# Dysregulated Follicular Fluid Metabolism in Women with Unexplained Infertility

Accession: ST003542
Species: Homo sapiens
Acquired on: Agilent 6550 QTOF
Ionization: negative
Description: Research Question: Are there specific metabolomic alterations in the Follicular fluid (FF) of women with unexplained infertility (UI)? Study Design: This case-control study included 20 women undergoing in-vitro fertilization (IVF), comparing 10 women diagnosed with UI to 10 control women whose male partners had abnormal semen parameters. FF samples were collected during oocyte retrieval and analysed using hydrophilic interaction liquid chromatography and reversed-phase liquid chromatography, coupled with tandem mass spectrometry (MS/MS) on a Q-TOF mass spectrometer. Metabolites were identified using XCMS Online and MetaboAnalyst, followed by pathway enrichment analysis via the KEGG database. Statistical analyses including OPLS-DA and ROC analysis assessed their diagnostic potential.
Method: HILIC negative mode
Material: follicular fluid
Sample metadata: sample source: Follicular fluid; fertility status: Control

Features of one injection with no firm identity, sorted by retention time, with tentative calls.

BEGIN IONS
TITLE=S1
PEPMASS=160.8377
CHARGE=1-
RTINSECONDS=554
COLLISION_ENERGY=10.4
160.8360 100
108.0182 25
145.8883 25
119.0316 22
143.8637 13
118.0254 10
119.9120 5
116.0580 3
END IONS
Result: Likely inorganic or metal-containing ion. This scan alone may not settle the call. Confidence 0.75.

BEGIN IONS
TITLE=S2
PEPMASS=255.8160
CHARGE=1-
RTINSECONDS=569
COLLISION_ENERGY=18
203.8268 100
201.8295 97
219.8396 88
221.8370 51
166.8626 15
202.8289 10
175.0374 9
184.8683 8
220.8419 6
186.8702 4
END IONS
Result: Likely inorganic or metal-containing ion. Confidence 0.80.

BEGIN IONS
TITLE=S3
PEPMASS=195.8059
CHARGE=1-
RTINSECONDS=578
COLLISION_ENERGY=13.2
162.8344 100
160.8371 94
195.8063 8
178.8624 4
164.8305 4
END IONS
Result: Likely inorganic or metal-containing ion. Confidence 0.80.
